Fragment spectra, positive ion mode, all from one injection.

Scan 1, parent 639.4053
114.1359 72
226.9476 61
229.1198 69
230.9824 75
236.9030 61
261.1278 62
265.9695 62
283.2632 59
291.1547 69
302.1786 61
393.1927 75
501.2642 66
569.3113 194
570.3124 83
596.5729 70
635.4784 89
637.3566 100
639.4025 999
Best ion formula, uncertain: C33H60NaO10+. Observed at 747 s.

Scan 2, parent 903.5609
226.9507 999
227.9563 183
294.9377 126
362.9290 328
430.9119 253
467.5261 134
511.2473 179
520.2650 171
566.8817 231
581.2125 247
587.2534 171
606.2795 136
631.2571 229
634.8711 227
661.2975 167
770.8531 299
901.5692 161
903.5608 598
Best ion formula, uncertain: C55H75N4O7+. A better scan would help confirm this. Some main peaks are unassigned, so the spectrum may be mixed. Observed at 738 s.

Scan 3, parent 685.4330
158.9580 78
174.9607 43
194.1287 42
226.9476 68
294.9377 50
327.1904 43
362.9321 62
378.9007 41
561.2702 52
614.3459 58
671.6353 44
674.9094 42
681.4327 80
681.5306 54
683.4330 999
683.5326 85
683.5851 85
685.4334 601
The ion is C42H63NaO4P+. This ion alone may not settle the call. Some main peaks are unassigned, so the spectrum may be mixed. Observed at 709 s.

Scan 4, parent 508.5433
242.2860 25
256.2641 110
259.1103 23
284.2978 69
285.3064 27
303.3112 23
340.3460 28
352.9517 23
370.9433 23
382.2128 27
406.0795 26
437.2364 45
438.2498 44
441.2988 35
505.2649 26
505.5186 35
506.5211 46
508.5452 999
Best ion formula, uncertain: C34H70NO+. A better scan would help confirm this. Observed at 705 s.

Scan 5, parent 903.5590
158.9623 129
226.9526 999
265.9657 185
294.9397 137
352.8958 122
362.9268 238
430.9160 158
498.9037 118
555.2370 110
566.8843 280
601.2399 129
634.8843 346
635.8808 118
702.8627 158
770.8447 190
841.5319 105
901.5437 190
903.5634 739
Best ion formula, uncertain: C55H75N4O7+. A better scan would help confirm this. Some main peaks are unassigned, so the spectrum may be mixed. Observed at 731 s.

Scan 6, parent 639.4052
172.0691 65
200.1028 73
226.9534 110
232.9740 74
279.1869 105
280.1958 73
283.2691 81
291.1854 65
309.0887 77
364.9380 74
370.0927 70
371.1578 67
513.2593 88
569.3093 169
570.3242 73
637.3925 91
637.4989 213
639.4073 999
Best ion formula, uncertain: C33H60NaO10+. A better scan would help confirm this. Observed at 698 s.

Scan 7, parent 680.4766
275.3001 31
307.1092 44
383.1396 57 C22H24O4P+
439.2040 240 C26H32O4P+
440.2025 101 C25H31NO4P+
441.2058 46
495.2643 853 C30H40O4P+ loss of C12H27N
496.2694 350
497.2708 54
551.3265 317 C34H48O4P+ loss of C8H19N
552.3286 188 C33H47NO4P+ loss of C9H20
553.3316 77
607.3892 70 C38H56O4P+ loss of C4H11N
608.3948 86
663.4525 999 C42H64O4P+ loss of NH3
664.4534 474
665.4637 133
677.4874 38
Best ion formula, uncertain: C42H67NO4P+. Class: Organic phosphoric acids and derivatives. Observed at 698 s.

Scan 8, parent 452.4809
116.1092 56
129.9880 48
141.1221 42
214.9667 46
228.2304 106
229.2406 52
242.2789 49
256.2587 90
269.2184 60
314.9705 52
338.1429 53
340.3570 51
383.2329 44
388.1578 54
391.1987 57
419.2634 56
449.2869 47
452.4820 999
Best ion formula, uncertain: C30H62NO+. A better scan would help confirm this. Observed at 735 s.

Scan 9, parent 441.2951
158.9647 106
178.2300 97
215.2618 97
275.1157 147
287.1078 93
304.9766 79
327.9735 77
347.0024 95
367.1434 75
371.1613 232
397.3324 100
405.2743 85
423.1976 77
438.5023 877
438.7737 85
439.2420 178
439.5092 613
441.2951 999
Best ion formula, uncertain: C26H42NaO4+. A better scan would help confirm this. Some main peaks are unassigned, so the spectrum may be mixed. Observed at 669 s.

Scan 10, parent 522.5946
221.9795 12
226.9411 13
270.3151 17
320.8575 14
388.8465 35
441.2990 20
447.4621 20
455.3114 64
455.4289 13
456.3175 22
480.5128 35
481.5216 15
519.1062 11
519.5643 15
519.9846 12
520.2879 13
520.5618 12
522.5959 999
Best ion formula, uncertain: C36H76N+. A better scan would help confirm this. Observed at 653 s.

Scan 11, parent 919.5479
158.9628 61
226.9511 169 C4H5O7P2+
257.0991 999 C12H17O6+
258.1013 141
259.0795 95
259.1200 101
261.1314 93 C12H21O6+
430.9072 54
531.2379 43
591.2684 61 C24H49O12P2+
592.2557 51
677.2903 65 C31H51O12P2+
678.2896 48
685.4329 44
789.9857 62
856.5484 42
917.5803 119
919.5547 179 precursor
Best ion formula, uncertain: C47H85O13P2+. A better scan would help confirm this. Observed at 702 s.

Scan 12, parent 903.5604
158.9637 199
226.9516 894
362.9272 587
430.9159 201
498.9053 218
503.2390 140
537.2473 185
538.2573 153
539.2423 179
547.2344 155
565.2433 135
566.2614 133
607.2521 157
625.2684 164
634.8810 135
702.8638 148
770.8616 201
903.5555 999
Best ion formula, uncertain: C55H75N4O7+. A better scan would help confirm this. Some main peaks are unassigned, so the spectrum may be mixed. Observed at 705 s.

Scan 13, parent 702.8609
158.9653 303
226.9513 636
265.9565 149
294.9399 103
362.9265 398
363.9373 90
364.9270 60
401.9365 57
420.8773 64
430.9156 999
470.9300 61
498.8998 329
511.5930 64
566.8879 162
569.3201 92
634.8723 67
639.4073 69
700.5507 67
Reads as salt cluster ion (C10H6O16F6Na9+). Observed at 726 s.

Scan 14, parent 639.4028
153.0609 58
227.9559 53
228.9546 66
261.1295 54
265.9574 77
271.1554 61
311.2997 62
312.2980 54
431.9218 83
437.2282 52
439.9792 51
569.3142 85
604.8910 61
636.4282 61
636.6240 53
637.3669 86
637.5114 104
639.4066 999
Best ion formula, uncertain: C33H60NaO10+. A better scan would help confirm this. Observed at 701 s.

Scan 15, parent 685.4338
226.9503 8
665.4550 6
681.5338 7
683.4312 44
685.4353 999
Best ion formula, uncertain: C42H63NaO4P+. This ion alone may not settle the call. Observed at 696 s.

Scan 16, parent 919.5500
135.0049 46
226.9526 123 C4H5O7P2+
257.0617 56
257.0974 999 C19H13O+
258.1072 114
259.0865 58
261.1338 126 C12H21O6+
362.9247 56
430.9209 47
477.3434 61
498.9057 47
516.2351 50
634.8719 49
685.4269 57
718.7628 47
856.7263 47
917.5604 48
917.5917 54
Best ion formula, uncertain: C47H85O13P2+. A better scan would help confirm this. Observed at 697 s.

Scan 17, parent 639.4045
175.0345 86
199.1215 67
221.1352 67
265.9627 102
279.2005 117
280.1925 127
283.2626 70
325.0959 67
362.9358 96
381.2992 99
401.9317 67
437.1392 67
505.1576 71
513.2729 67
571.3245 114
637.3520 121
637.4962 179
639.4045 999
Best ion formula, uncertain: C33H60NaO10+. A better scan would help confirm this. Observed at 696 s.

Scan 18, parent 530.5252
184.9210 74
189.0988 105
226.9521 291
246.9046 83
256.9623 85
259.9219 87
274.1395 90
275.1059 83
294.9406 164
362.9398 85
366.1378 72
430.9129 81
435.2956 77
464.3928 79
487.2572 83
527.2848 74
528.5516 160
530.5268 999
Best ion formula, uncertain: C34H69NNaO+. This ion alone may not settle the call. Observed at 703 s.

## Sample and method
Species: Cyanobacteria
MS platform: maXis
Preparation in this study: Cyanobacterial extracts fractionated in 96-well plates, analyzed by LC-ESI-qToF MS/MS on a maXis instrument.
Method: LC-ESI-qToF MS/MS, maXis
Data set: Cyanobacteria
